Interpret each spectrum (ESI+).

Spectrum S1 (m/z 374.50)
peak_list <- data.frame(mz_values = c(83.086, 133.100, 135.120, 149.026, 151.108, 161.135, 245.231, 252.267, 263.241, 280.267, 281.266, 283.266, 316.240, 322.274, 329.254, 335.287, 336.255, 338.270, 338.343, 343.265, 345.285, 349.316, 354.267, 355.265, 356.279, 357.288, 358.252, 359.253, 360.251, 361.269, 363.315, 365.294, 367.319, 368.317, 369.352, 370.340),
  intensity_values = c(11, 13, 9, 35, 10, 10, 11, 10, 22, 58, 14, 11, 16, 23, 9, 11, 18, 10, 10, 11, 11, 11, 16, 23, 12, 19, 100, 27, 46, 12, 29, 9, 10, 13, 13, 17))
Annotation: Likely siloxane background ion. A better scan would help confirm this. It comes off at 1372 s.

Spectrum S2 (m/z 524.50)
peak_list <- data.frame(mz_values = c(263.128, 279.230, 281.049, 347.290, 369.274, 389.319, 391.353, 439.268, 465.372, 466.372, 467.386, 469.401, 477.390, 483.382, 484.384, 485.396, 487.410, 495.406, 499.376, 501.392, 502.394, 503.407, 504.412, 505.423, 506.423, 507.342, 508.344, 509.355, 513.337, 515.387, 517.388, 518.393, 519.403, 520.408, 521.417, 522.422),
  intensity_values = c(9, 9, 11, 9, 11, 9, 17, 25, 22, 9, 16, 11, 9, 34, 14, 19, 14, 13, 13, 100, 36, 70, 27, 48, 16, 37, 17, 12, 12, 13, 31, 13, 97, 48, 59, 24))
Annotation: Likely siloxane background ion. A better scan would help confirm this. It comes off at 1371 s.

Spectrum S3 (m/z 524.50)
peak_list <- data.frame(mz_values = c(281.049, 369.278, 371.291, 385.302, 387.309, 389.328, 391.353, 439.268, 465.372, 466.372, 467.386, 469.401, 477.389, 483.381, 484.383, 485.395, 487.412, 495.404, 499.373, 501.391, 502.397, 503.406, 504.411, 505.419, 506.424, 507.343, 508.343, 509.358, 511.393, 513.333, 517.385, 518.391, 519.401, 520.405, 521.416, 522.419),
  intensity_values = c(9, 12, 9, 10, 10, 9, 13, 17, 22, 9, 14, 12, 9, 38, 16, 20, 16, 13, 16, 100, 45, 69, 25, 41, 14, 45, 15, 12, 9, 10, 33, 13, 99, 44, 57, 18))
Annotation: Likely siloxane background ion. A better scan would help confirm this. It comes off at 1370 s.

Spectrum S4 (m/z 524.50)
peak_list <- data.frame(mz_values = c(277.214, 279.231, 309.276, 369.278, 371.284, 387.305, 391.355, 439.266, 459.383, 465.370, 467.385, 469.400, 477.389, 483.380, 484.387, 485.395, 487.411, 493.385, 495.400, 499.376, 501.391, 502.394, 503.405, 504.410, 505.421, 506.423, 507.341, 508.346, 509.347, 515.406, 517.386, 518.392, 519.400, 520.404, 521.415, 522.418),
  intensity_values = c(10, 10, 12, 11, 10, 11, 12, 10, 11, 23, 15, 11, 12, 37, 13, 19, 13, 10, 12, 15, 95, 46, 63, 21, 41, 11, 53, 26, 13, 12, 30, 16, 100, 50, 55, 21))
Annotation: Likely siloxane background ion. A better scan would help confirm this. It comes off at 1369 s.

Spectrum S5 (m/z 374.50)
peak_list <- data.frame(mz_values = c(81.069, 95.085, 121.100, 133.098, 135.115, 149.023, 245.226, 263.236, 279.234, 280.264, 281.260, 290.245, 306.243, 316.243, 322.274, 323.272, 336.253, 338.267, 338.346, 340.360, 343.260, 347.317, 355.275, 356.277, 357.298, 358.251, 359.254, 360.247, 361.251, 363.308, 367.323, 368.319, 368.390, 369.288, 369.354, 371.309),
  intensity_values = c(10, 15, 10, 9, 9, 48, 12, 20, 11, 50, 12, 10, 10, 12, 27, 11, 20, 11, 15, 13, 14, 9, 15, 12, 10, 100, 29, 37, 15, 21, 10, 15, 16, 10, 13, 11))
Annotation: Likely siloxane background ion. A better scan would help confirm this. It comes off at 1370 s.

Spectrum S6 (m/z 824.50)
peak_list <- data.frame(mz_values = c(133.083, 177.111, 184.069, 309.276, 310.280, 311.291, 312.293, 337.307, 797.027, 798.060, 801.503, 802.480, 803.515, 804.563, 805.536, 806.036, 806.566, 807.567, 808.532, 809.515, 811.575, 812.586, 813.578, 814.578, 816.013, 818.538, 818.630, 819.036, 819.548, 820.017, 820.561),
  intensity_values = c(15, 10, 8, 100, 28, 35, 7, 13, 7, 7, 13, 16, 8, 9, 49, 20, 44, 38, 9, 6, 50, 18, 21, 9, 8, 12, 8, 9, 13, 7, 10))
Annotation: Likely siloxane background ion. A better scan would help confirm this. It comes off at 1371 s.

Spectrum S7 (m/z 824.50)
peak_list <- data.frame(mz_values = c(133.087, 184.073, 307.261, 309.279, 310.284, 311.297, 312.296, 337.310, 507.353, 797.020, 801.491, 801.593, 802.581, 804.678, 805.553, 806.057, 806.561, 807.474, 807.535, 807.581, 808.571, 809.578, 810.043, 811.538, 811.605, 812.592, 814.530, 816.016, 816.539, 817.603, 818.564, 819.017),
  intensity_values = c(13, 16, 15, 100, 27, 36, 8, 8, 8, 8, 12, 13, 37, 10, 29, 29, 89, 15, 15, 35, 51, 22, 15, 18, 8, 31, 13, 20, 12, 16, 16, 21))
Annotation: Likely siloxane background ion. A better scan would help confirm this. It comes off at 1369 s.

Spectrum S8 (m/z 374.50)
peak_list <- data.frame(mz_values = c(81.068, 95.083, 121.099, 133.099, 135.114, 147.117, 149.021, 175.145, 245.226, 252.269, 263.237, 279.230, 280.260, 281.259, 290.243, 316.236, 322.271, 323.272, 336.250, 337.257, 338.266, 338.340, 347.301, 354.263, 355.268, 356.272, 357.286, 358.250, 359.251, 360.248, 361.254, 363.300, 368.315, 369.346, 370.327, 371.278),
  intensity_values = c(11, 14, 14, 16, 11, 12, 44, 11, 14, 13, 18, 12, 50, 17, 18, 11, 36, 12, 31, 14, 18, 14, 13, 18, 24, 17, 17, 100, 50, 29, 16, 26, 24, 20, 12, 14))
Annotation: Likely siloxane background ion. A better scan would help confirm this. It comes off at 1371 s.

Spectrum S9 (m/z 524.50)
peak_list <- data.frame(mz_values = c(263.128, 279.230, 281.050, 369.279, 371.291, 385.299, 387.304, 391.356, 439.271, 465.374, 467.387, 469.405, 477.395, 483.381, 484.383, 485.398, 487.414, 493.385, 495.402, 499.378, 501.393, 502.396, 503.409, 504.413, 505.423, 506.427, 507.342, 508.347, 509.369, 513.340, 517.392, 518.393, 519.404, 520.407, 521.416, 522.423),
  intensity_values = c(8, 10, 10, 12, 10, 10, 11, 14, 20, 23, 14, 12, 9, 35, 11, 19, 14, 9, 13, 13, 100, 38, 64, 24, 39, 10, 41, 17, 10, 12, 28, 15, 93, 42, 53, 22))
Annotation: Likely siloxane background ion. A better scan would help confirm this. It comes off at 1371 s.

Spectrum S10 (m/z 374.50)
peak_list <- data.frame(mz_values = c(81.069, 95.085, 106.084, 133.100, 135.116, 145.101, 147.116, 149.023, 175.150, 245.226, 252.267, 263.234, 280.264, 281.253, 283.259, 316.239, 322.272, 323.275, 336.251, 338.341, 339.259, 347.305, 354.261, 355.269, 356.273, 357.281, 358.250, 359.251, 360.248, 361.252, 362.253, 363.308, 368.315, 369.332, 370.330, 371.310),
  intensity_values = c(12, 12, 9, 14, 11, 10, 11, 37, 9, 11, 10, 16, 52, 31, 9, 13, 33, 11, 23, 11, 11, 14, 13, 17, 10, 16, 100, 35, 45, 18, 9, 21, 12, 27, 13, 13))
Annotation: Likely siloxane background ion. A better scan would help confirm this. It comes off at 1371 s.

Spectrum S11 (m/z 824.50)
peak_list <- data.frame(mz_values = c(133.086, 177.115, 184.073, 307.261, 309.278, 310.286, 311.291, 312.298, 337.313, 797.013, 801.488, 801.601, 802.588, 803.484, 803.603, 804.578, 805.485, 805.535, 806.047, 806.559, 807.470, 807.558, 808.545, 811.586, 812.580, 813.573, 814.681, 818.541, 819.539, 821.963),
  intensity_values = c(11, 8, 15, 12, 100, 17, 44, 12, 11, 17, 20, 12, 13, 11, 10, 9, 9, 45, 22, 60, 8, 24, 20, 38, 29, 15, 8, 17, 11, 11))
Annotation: Likely siloxane background ion. A better scan would help confirm this. It comes off at 1370 s.

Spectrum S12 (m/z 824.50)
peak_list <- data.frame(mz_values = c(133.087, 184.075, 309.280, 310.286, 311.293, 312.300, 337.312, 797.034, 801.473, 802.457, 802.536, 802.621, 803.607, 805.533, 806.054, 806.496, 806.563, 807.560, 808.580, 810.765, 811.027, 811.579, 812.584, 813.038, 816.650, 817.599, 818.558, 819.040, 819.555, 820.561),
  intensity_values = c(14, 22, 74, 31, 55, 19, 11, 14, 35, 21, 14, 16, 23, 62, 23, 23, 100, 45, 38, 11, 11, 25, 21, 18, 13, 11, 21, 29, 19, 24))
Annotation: Likely siloxane background ion. A better scan would help confirm this. It comes off at 1369 s.

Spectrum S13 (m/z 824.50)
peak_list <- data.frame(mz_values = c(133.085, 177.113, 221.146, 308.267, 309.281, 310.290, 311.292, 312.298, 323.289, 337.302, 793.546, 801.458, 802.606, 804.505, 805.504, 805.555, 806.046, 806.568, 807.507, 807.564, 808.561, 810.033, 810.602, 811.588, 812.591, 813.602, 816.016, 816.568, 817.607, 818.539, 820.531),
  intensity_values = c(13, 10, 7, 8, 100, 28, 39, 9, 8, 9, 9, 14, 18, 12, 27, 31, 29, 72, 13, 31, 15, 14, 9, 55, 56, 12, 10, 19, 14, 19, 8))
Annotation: Likely siloxane background ion. A better scan would help confirm this. It comes off at 1372 s.

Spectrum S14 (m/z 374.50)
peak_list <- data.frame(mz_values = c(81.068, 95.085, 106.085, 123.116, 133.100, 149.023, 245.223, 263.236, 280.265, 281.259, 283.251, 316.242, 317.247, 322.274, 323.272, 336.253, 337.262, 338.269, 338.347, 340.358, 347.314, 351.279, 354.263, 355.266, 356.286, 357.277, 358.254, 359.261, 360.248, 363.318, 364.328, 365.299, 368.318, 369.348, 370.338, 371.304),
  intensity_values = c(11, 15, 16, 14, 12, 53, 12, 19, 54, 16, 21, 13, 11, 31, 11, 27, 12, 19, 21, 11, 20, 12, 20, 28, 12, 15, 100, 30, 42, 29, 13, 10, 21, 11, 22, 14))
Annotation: Likely siloxane background ion. A better scan would help confirm this. It comes off at 1369 s.

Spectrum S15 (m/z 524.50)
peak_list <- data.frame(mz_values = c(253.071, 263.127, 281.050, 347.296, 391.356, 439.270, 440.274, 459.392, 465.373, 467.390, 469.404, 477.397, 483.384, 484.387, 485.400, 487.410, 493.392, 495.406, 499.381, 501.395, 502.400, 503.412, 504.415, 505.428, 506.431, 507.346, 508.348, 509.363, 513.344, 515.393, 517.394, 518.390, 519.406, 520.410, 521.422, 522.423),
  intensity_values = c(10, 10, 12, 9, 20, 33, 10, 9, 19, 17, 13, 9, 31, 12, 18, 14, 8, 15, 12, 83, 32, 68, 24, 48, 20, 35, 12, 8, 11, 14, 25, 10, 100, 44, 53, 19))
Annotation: Likely siloxane background ion. A better scan would help confirm this. It comes off at 1372 s.

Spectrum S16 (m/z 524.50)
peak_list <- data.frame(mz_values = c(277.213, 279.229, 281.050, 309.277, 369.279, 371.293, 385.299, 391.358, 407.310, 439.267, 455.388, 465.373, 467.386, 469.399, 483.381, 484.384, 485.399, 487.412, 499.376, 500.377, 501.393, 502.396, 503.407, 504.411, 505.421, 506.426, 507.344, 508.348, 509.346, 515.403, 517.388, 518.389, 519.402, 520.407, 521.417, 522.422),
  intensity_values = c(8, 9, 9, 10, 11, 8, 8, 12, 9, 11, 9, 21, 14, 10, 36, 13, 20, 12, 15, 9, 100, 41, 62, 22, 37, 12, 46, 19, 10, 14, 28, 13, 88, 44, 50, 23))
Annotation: Likely siloxane background ion. A better scan would help confirm this. It comes off at 1369 s.

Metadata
Sample origin: Homo sapiens
Acquired on: TripleTOF 5600+
Material: serum
Clinical group: NASH with hepatocellular carcinoma
Method: SWATH positive mode
Project: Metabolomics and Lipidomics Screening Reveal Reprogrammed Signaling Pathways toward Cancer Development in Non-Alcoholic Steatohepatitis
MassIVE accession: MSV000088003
